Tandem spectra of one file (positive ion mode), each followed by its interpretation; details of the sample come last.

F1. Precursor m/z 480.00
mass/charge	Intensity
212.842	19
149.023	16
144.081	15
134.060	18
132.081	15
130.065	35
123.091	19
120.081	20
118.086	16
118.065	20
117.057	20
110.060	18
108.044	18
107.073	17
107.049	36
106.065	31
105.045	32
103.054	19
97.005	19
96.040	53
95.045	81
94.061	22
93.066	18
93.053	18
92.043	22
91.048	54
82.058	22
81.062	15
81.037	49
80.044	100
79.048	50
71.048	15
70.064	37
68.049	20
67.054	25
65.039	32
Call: Reads as inorganic or metal-containing ion. This scan alone may not settle the call. Estimated probability 0.78. Retention time: 1.3 min.

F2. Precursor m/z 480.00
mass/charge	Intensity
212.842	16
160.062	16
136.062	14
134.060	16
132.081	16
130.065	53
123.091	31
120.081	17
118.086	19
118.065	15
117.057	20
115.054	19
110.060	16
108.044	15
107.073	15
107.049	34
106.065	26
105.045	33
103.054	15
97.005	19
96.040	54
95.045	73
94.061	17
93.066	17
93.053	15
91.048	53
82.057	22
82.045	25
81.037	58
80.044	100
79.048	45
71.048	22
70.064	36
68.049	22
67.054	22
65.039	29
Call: Reads as inorganic or metal-containing ion. This scan alone may not settle the call. Estimated probability 0.78. Retention time: 1.2 min.

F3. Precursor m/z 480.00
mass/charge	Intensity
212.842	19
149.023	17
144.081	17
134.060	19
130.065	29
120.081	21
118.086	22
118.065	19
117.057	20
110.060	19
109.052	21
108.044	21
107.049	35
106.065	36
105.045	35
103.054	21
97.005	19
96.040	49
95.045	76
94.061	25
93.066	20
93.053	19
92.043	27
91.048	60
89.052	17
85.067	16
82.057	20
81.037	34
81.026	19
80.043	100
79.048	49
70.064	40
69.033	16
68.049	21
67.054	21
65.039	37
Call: Reads as inorganic or metal-containing ion. This scan alone may not settle the call. Estimated probability 0.78. Retention time: 1.3 min.

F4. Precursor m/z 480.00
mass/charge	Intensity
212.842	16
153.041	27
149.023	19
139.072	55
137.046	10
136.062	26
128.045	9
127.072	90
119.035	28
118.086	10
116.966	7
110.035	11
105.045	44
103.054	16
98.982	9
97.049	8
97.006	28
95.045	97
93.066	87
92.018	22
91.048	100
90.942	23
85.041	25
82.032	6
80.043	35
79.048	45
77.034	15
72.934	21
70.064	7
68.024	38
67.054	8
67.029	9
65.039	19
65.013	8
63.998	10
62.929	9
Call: Reads as inorganic or metal-containing ion. This scan alone may not settle the call. Estimated probability 0.78. Retention time: 1.1 min.

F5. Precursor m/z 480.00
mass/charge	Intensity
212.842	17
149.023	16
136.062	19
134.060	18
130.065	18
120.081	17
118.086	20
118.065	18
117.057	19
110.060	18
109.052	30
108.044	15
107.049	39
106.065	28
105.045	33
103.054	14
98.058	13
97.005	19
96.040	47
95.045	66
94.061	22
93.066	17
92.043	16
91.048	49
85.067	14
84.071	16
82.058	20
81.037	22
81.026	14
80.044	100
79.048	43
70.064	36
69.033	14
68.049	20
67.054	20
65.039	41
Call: Reads as inorganic or metal-containing ion. This scan alone may not settle the call. Estimated probability 0.78. Retention time: 1.3 min.

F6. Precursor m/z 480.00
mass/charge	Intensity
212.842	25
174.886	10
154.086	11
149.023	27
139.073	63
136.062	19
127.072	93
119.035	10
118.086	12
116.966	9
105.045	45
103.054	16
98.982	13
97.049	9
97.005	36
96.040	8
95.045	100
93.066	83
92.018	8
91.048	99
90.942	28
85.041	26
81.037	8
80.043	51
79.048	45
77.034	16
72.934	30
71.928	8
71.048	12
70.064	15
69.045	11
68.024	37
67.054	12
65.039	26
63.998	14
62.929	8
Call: Reads as inorganic or metal-containing ion. This scan alone may not settle the call. Estimated probability 0.78. Retention time: 1.1 min.

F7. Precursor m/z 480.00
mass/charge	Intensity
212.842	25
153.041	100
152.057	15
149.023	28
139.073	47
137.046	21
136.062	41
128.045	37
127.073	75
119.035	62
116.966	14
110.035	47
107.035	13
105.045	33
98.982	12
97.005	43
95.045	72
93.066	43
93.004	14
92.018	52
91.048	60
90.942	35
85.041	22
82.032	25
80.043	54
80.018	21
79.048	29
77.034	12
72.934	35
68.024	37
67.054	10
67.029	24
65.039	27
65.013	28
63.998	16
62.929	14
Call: Reads as inorganic or metal-containing ion. This scan alone may not settle the call. Estimated probability 0.78. Retention time: 1.1 min.

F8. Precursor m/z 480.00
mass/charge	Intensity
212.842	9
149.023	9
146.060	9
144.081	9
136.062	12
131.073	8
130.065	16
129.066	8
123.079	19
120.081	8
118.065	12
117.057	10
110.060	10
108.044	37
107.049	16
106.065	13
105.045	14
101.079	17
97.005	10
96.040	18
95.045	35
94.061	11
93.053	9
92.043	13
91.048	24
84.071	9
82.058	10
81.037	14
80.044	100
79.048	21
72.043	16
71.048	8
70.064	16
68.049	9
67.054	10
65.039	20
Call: Reads as inorganic or metal-containing ion. This scan alone may not settle the call. Estimated probability 0.78. Retention time: 1.2 min.

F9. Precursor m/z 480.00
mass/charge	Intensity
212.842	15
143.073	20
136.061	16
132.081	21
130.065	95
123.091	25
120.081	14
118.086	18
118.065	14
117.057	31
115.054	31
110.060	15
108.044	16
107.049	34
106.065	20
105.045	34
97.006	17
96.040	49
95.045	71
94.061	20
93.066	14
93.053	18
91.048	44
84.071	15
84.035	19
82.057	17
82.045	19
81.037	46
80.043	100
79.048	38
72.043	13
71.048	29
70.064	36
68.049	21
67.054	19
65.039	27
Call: Reads as inorganic or metal-containing ion. This scan alone may not settle the call. Estimated probability 0.78. Retention time: 1.2 min.

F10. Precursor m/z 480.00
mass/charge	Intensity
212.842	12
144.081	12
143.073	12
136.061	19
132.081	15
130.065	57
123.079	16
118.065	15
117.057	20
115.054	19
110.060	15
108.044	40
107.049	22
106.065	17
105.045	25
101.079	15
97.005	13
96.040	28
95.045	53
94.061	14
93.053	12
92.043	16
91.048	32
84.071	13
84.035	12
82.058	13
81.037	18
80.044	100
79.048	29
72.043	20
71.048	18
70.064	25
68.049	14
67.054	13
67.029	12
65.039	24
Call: Reads as inorganic or metal-containing ion. This scan alone may not settle the call. Estimated probability 0.78. Retention time: 1.2 min.

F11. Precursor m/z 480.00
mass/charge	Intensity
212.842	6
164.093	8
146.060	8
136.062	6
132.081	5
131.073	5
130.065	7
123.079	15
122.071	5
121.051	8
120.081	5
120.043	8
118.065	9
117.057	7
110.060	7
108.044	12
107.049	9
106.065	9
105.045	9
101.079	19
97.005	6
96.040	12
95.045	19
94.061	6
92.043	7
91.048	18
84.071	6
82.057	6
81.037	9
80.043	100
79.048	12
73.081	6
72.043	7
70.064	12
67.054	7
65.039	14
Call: Reads as inorganic or metal-containing ion. This scan alone may not settle the call. Estimated probability 0.78. Retention time: 1.2 min.

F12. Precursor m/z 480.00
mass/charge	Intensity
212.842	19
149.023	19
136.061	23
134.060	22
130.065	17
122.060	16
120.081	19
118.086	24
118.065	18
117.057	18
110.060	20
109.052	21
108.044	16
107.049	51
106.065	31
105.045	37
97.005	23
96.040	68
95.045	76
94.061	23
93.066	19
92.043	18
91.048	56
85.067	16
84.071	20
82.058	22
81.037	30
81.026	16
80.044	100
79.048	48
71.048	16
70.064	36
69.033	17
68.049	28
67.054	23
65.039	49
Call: Reads as inorganic or metal-containing ion. This scan alone may not settle the call. Estimated probability 0.78. Retention time: 1.3 min.

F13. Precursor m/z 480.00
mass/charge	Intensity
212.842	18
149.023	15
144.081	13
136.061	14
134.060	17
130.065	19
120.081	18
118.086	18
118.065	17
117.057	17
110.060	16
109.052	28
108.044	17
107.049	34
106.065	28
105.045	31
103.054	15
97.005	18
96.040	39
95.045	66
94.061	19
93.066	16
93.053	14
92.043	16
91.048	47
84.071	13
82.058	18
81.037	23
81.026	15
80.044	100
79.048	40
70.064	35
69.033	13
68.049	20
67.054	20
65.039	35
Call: Reads as inorganic or metal-containing ion. This scan alone may not settle the call. Estimated probability 0.78. Retention time: 1.3 min.

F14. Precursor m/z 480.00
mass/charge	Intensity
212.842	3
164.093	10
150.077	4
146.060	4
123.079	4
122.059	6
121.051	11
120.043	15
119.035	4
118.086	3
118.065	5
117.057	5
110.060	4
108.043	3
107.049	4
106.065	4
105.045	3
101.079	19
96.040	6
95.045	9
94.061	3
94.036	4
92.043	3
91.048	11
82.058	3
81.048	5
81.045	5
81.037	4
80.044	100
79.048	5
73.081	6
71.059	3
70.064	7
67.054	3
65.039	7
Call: Reads as inorganic or metal-containing ion. This scan alone may not settle the call. Estimated probability 0.78. Retention time: 1.2 min.

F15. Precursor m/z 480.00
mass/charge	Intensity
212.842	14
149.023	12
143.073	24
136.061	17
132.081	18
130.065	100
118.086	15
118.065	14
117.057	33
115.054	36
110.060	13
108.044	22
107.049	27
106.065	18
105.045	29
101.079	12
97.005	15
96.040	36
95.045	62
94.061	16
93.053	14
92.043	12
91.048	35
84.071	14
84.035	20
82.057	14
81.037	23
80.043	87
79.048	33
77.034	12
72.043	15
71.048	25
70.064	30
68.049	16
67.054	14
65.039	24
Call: Reads as inorganic or metal-containing ion. This scan alone may not settle the call. Estimated probability 0.78. Retention time: 1.2 min.

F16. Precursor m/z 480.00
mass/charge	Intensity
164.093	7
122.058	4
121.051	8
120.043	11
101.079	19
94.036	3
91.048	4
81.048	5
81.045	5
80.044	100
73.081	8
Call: Reads as inorganic or metal-containing ion. This scan alone may not settle the call. Estimated probability 0.78. Retention time: 1.2 min.

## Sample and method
Source given for the study: Water
Method: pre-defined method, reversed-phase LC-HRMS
Material: river water passive sampler extract
Repository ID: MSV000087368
